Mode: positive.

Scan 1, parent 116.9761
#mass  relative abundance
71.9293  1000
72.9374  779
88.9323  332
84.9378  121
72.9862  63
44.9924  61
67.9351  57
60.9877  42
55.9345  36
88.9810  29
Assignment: Likely inorganic or metal-containing ion.

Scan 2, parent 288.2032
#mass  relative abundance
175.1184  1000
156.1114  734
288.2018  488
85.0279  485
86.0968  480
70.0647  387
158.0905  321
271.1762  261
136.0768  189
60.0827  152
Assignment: Tentatively isoleucylarginine, CCC(C)C(N)C(=O)NC(CCCN=C(N)N)C(=O)O or a related isomer (C12H25N5O3, [M+H]+). Likely class: Carboxylic acids and derivatives.
Ranked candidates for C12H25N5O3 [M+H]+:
  isoleucylarginine, CCC(C)C(N)C(=O)NC(CCCN=C(N)N)C(=O)O (23%)
  LR dipeptide, CC(C)CC(N)C(=O)NC(CCCN=C(N)N)C(=O)O (19%)
  none of these (58%)
Annotated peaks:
  70.0647 = C4H8N+
  85.0279 = C4H5O2+
  86.0968 = C5H12N+
  175.1184 = C6H15N4O2+ loss of C6H11NO
  271.1762 = C12H23N4O3+ loss of NH3
  288.2018 = precursor

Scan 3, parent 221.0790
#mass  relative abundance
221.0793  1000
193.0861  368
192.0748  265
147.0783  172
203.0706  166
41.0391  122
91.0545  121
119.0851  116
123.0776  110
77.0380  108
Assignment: Neutral losses: C2H2O3 to 147.0783. By mass alone: 119.0851 C9H11+, 91.0545 C7H7+, 77.0380 C6H5+, 41.0391 C3H5+. Commonly read as 91.0545 (benzyl or tropylium), though other structures fit.

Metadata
Species: Homo sapiens
Instrument: 6545 Q-TOF LC/MS
Study: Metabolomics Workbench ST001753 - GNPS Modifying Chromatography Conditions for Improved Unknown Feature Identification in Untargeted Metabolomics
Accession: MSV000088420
